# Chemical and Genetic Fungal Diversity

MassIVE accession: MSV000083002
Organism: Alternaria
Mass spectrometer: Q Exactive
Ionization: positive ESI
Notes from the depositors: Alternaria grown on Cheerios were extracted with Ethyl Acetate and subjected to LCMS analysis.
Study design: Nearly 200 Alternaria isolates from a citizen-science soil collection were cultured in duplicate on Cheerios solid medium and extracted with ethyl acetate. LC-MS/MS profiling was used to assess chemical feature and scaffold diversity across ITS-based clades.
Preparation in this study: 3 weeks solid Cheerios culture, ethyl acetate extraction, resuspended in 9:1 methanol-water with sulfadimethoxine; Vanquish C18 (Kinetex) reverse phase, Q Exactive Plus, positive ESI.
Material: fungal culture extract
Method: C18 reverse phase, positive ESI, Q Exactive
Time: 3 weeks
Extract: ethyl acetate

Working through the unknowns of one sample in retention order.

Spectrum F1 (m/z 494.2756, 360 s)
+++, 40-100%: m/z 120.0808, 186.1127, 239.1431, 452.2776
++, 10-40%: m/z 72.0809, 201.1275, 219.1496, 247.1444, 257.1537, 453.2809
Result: Small ions: 120.0808 C8H10N+, 72.0809 C4H10N+. Commonly read as 120.0808 (phenylalanine immonium), though other structures fit.

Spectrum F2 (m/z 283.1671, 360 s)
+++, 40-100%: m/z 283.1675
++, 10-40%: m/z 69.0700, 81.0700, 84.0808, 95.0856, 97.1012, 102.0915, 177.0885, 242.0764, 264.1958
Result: Small ions: 102.0915 C5H12NO+, 97.1012 C7H13+, 95.0856 C7H11+, 84.0808 C5H10N+, 81.0700 C6H9+, 69.0700 C5H9+. Commonly read as 84.0808 (lysine or pipecolate immonium), though other structures fit.

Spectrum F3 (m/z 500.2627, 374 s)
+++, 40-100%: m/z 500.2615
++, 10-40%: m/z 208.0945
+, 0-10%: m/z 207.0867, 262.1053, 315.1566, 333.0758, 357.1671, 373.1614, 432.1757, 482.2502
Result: Ranked ion formulas (unconfirmed): C21H43NO10P+ (78% of fragment height); C26H39NNaO7+ (78% of fragment height). If right, neutral C21H42NO10P, [M+H]+. If C21H43NO10P+: assigned ions: 482.2502 C21H41NO9P+, 373.1614 C14H30O9P+, 357.1671 C14H30O8P+, 315.1566 C12H28O7P+, 262.1053 C7H21NO7P+, 207.0867 C8H15O6+.

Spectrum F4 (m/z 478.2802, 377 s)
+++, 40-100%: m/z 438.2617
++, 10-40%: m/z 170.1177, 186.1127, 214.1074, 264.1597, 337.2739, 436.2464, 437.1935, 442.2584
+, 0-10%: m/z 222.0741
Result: C26H40NO7+; most likely C26H39NO7 as [M+H]+. No structure assigned. A better scan would help confirm this. Estimated probability 0.77.
Peaks:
- 442.2584: C26H36NO5+ loss of 2 H2O
- 438.2617: C24H38O7+•
- 436.2464: C24H36O7+•
- 337.2739: C21H37O3+ loss of C5H3NO4
- 264.1597: C15H22NO3+
- 214.1074: C10H16NO4+
- 186.1127: C9H16NO3+
- 170.1177: C9H16NO2+

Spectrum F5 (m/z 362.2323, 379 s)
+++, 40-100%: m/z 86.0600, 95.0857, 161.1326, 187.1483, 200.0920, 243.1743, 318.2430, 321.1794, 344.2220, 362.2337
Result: C21H32NO4+; most likely C21H31NO4 as [M+H]+. No structure assigned. Estimated probability 0.84.
Peaks:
- 362.2337: C21H32NO4+ precursor
- 344.2220: C21H30NO3+ loss of H2O
- 318.2430: C20H32NO2+ loss of CO2
- 243.1743: C17H23O+ loss of C4H9NO3
- 200.0920: C9H14NO4+ loss of C12H18
- 187.1483: C14H19+ loss of C7H13NO4
- 161.1326: C12H17+
- 95.0857: C7H11+
- 86.0600: C4H8NO+

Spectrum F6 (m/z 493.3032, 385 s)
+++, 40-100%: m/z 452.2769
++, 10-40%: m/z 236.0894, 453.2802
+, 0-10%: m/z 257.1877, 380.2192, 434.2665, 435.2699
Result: Tentative composition C28H42N2NaO4+. This ion alone may not settle the call. Estimated probability 0.56.
Peaks:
- 452.2769: C26H39NNaO4+ loss of C2H3N
- 434.2665: C26H37NNaO3+ loss of C2H5NO
- 257.1877: C16H26NaO+
- 236.0894: C10H15NNaO4+

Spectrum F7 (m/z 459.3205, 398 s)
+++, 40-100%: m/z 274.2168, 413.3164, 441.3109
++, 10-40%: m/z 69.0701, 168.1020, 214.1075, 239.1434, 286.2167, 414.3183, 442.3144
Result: Neutral losses: H2O to 441.3109. Ranked ion formulas (unconfirmed): C27H43N2O4+ (85% of fragment height). If right, neutral C27H42N2O4, [M+H]+. If C27H43N2O4+: fragment formulas: 441.3109 C27H41N2O3+, 413.3164 C26H41N2O2+, 286.2167 C19H28NO+, 274.2168 C18H28NO+, 239.1434 C17H19O+, 214.1075 C10H16NO4+, 168.1020 C9H14NO2+, 69.0701 C5H9+.

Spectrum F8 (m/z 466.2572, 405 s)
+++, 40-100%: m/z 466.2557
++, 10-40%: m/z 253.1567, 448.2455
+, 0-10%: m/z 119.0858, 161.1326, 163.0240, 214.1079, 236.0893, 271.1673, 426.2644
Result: C26H37NNaO5+; most likely C26H37NO5 as [M+Na]+. No structure assigned. Estimated probability 0.85.
Peaks:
- 466.2557: C26H37NNaO5+ precursor
- 448.2455: C26H35NNaO4+ loss of H2O
- 426.2644: C26H36NO4+ loss of HNaO
- 271.1673: C16H24NaO2+ loss of C10H13NO3
- 253.1567: C16H22NaO+
- 236.0893: C10H15NNaO4+
- 214.1079: C10H16NO4+
- 163.0240: C6H6NNaO3+•
- 161.1326: C12H17+
- 119.0858: C9H11+

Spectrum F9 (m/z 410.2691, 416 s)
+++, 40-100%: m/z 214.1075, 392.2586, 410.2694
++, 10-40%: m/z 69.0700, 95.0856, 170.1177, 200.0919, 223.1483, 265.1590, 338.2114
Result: The ion is C26H36NO3+. Possibly formed in the source. Estimated probability 0.94.
Peaks:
- 410.2694: C26H36NO3+ precursor
- 392.2586: C26H34NO2+ loss of H2O
- 338.2114: C22H28NO2+ loss of C4H8O
- 265.1590: C19H21O+ loss of C7H15NO2
- 223.1483: C17H19+ loss of C9H17NO3
- 170.1177: C9H16NO2+
- 95.0856: C7H11+
- 69.0700: C5H9+

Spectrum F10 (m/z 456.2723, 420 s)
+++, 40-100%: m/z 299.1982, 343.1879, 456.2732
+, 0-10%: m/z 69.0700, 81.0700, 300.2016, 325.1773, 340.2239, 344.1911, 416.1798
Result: Tentative composition C25H39NNaO5+. This ion alone may not settle the call. Estimated probability 0.83.
Peaks:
- 456.2732: C25H39NNaO5+ precursor
- 343.1879: C19H28NaO4+ loss of C6H11NO
- 340.2239: C20H31NNaO2+ loss of C5H8O3
- 325.1773: C19H26NaO3+ loss of C6H13NO2
- 299.1982: C18H28NaO2+ loss of C7H11NO3
- 81.0700: C6H9+
- 69.0700: C5H9+

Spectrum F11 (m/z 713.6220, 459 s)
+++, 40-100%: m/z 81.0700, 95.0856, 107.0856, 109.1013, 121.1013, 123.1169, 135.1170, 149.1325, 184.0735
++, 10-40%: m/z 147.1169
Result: Small ions: 149.1325 C11H17+, 147.1169 C11H15+, 135.1170 C10H15+, 123.1169 C9H15+, 121.1013 C9H13+, 109.1013 C8H13+, 107.0856 C8H11+, 95.0856 C7H11+, 81.0700 C6H9+.

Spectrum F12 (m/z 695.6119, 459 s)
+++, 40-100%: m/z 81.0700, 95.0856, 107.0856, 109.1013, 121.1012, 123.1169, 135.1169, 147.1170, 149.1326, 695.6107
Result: Ranked ion formulas (unconfirmed): C50H79O+ (96% of fragment height); C42H83N2O3S+ (96% of fragment height); C43H84O4P+ (100% of fragment height). If right, neutral C50H78O, [M+H]+. If C50H79O+: main product ions: 149.1326 C11H17+, 147.1170 C11H15+, 135.1169 C10H15+, 123.1169 C9H15+, 121.1012 C9H13+, 109.1013 C8H13+, 107.0856 C8H11+, 95.0856 C7H11+, 81.0700 C6H9+.

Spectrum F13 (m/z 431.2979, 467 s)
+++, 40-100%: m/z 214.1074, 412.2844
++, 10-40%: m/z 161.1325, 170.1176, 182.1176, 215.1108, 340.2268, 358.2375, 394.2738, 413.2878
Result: Tentatively CCC(C)c1c(O)c(C(=O)C2C3C(C)CC(C)CC3C=CC2C2(C)OC2C)c(O)n1C (C26H39NO4, [M+H]+). The selected precursor is its M+1 isotope peak. Estimated probability 0.54.

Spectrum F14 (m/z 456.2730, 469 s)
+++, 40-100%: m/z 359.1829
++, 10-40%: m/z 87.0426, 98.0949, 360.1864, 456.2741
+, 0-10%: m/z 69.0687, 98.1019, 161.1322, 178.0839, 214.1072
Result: Ranked ion formulas (unconfirmed): C20H43NO8P+ (47% of fragment height).

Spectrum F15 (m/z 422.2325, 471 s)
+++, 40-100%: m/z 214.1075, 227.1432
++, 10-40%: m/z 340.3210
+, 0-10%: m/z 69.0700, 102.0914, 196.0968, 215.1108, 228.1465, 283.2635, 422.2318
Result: Ranked ion formulas (unconfirmed): C26H32NO4+ (69% of fragment height). If right, neutral C26H31NO4, [M+H]+. If C26H32NO4+: fragments: 227.1432 C16H19O+, 214.1075 C10H16NO4+, 196.0968 C10H14NO3+, 102.0914 C5H12NO+.

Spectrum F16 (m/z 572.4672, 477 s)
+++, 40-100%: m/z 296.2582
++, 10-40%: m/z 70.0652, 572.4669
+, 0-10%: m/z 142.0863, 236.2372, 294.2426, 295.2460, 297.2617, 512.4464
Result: Ranked ion formulas (unconfirmed): C36H62NO4+ (80% of fragment height). If C36H62NO4+: fragment formulas: 512.4464 C34H58NO2+, 296.2582 C18H34NO2+, 294.2426 C18H32NO2+.

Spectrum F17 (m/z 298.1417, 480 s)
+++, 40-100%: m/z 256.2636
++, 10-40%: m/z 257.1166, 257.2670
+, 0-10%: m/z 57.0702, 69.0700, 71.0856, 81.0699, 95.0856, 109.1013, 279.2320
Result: Small ions: 109.1013 C8H13+, 95.0856 C7H11+, 81.0699 C6H9+, 71.0856 C5H11+, 69.0700 C5H9+, 57.0702 C4H9+.

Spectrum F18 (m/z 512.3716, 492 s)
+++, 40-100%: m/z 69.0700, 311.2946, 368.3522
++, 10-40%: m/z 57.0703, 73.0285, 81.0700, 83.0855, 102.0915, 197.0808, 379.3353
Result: Tentative composition C32H50NO4+. A better scan would help confirm this. Estimated probability 0.78.
Peaks:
- 379.3353: C28H43+ loss of C4H7NO4
- 311.2946: C20H39O2+
- 197.0808: C10H13O4+
- 102.0915: C5H12NO+
- 83.0855: C6H11+
- 81.0700: C6H9+
- 73.0285: C3H5O2+
- 69.0700: C5H9+
- 57.0703: C4H9+
Chance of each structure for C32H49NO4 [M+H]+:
- 1-(ergostan-3beta-yl)-aspartate, CC(C)C(C)C=CC(C)C1CCC2C3=CC=C4CC(OC(=O)C(N)CC(=O)O)CCC4(C)C3CCC21C (18%)
- not listed (82%)

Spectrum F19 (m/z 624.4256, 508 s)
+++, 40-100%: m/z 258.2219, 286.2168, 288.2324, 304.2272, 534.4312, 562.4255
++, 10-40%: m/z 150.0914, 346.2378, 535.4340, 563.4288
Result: Tentative composition C38H58NO6+. Estimated probability 0.76.
Peaks:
- 562.4255: C37H56NO3+ loss of CH2O3
- 534.4312: C36H56NO2+ loss of C2H2O4
- 346.2378: C21H32NO3+
- 304.2272: C19H30NO2+
- 288.2324: C19H30NO+
- 286.2168: C19H28NO+
- 258.2219: C18H28N+
- 150.0914: C9H12NO+

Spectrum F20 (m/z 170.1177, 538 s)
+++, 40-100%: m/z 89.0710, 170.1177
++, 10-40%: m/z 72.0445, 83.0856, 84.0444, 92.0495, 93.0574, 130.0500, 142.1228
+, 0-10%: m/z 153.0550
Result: C9H16NO2+; most likely C9H15NO2 as [M+H]+. No structure assigned. Estimated probability 0.90.
Peaks:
- 170.1177: C9H16NO2+ precursor
- 142.1228: C8H16NO+ loss of CO
- 93.0574: C6H7N+•
- 92.0495: C6H6N+ loss of C3H10O2
- 84.0444: C4H6NO+ loss of C5H10O
- 83.0856: C6H11+ loss of C3H5NO2
- 72.0445: C3H6NO+ loss of C6H10O

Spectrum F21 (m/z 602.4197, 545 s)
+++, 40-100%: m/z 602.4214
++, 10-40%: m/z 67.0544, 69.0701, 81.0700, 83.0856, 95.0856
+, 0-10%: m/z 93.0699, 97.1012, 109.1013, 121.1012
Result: Tentative composition C37H57NNaO4+. This ion alone may not settle the call. Estimated probability 0.61.
Peaks:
- 602.4214: C37H57NNaO4+ precursor
- 121.1012: C9H13+
- 109.1013: C8H13+
- 97.1012: C7H13+
- 95.0856: C7H11+
- 93.0699: C7H9+
- 83.0856: C6H11+
- 81.0700: C6H9+
- 69.0701: C5H9+
- 67.0544: C5H7+

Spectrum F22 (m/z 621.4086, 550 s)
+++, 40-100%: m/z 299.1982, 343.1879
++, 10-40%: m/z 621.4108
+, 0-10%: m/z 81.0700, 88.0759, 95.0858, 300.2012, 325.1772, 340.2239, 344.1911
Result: Ranked ion formulas (unconfirmed): C32H58N2NaO8+ (100% of fragment height).

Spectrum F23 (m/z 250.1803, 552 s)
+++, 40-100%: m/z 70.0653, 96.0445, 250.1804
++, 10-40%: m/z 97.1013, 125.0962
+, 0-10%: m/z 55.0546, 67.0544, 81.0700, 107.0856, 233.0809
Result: Tentatively 1-(2,3-dihydro-1H-pyrrol-1-yl)-2-methyldec-8-ene-1,3-dione, CC=CCCCCC(=O)C(C)C(=O)N1C=CCC1 (C15H23NO2, [M+H]+). Class: Organooxygen compounds. Estimated probability 0.51.
Peaks:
- 250.1804: C15H24NO2+ precursor
- 125.0962: C8H13O+ loss of C7H11NO
- 107.0856: C8H11+ loss of C7H13NO2
- 97.1013: C7H13+ loss of C8H11NO2
- 96.0445: C5H6NO+ loss of C10H18O
- 81.0700: C6H9+ loss of C9H15NO2
- 70.0653: C4H8N+ loss of C11H16O2
- 67.0544: C5H7+ loss of C10H17NO2
- 55.0546: C4H7+ loss of C11H17NO2
Chance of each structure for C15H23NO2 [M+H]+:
- 1-(2,3-dihydro-1H-pyrrol-1-yl)-2-methyldec-8-ene-1,3-dione, CC=CCCCCC(=O)C(C)C(=O)N1C=CCC1 (51%)
- not listed (49%)

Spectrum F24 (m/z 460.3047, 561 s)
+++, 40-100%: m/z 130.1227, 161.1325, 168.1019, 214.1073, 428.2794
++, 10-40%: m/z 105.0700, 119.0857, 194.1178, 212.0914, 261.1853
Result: C27H42NO5+; most likely C27H41NO5 as [M+H]+. No structure assigned. Estimated probability 0.84.
Peaks:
- 428.2794: C26H38NO4+ loss of CH4O
- 261.1853: C17H25O2+ loss of C10H17NO3
- 214.1073: C10H16NO4+
- 212.0914: C10H14NO4+
- 194.1178: C11H16NO2+
- 168.1019: C9H14NO2+
- 161.1325: C12H17+
- 130.1227: C7H16NO+
- 119.0857: C9H11+
- 105.0700: C8H9+

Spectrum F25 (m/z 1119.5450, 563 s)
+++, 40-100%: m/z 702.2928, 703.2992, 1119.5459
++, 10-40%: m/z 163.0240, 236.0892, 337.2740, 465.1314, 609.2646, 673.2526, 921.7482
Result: Not annotated.

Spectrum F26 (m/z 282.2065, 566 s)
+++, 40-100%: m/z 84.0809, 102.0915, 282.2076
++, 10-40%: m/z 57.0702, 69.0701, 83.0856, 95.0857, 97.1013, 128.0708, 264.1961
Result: [M+H]+ of C16H27NO3; a weak lead is CC=CCCCCC(=O)C(C)C(=O)N1CCCC1CO or something close to it. Class: Pyrrolidines. Estimated probability 0.67.
Peaks:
- 282.2076: C16H28NO3+ precursor
- 264.1961: C16H26NO2+ loss of H2O
- 128.0708: C6H10NO2+ loss of C10H18O
- 102.0915: C5H12NO+ loss of C11H16O2
- 97.1013: C7H13+ loss of C9H15NO3
- 95.0857: C7H11+ loss of C9H17NO3
- 84.0809: C5H10N+ loss of C11H18O3
- 83.0856: C6H11+ loss of C10H17NO3
- 69.0701: C5H9+
- 57.0702: C4H9+
Chance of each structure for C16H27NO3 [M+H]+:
- CC=CCCCCC(=O)C(C)C(=O)N1CCCC1CO (25%)
- not listed (75%)

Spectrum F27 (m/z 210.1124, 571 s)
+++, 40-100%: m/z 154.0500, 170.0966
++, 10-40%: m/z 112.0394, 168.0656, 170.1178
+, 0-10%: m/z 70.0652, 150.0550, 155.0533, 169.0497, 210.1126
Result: C11H16NO3+; most likely C11H15NO3 as [M+H]+. No structure assigned. Estimated probability 0.85.
Peaks:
- 210.1126: C11H16NO3+ precursor
- 168.0656: C8H10NO3+ loss of C3H6
- 154.0500: C7H8NO3+ loss of C4H8
- 150.0550: C8H8NO2+ loss of C3H8O
- 112.0394: C5H6NO2+ loss of C6H10O
- 70.0652: C4H8N+ loss of C7H8O3

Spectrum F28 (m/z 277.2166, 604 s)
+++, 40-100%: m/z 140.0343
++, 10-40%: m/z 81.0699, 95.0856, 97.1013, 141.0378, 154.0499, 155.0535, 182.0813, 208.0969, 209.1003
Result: The ion is C18H29O2+. A better scan would help confirm this. Much of the strong signal is not assigned to this ion.

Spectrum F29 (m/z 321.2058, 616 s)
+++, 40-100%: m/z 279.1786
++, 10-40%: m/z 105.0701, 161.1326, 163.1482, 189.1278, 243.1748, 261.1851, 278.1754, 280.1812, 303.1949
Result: C19H29O4+; most likely C19H28O4 as [M+H]+. No structure assigned. Much of the strong signal is not assigned to this ion.

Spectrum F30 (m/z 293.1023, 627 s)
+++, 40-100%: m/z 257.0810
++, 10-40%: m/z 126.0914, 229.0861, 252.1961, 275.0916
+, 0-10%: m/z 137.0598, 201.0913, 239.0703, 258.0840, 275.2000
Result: Likely Altenuene, COc1cc(O)c2c(c1)C1=CC(O)C(O)CC1(C)OC2=O (C15H16O6, [M+H]+). Estimated probability 0.89.
Peaks:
- 275.0916: C15H15O5+ loss of H2O
- 257.0810: C15H13O4+ loss of 2 H2O
- 239.0703: C15H11O3+ loss of 3 H2O
- 229.0861: C14H13O3+ loss of CH2O2 + H2O
- 201.0913: C13H13O2+ loss of C2H4O4
- 137.0598: C8H9O2+ loss of C7H8O4
Chance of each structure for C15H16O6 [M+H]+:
- Altenuene, COc1cc(O)c2c(c1)C1=CC(O)C(O)CC1(C)OC2=O (89%)
- not listed (11%)

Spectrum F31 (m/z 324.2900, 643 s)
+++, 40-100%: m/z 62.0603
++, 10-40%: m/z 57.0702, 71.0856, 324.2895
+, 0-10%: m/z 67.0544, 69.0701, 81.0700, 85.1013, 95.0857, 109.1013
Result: Tentatively the lipid NAE 18:2 (C20H37NO2, [M+H]+). Estimated probability 0.68.
Peaks:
- 324.2895: C20H38NO2+ precursor
- 109.1013: C8H13+
- 95.0857: C7H11+
- 85.1013: C6H13+
- 81.0700: C6H9+
- 71.0856: C5H11+
- 69.0701: C5H9+
- 67.0544: C5H7+
- 62.0603: C2H8NO+
- 57.0702: C4H9+

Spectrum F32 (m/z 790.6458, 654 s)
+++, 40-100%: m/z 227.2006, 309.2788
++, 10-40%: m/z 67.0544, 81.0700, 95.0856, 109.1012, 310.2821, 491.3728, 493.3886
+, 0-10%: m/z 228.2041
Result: Small ions: 109.1012 C8H13+, 95.0856 C7H11+, 81.0700 C6H9+, 67.0544 C5H7+.

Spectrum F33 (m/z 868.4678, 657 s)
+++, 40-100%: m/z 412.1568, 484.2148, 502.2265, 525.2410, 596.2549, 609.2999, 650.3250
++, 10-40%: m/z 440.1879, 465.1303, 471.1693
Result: Unassigned.

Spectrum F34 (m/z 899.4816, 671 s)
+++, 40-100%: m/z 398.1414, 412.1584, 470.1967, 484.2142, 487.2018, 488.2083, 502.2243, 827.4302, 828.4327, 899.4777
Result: Not annotated.
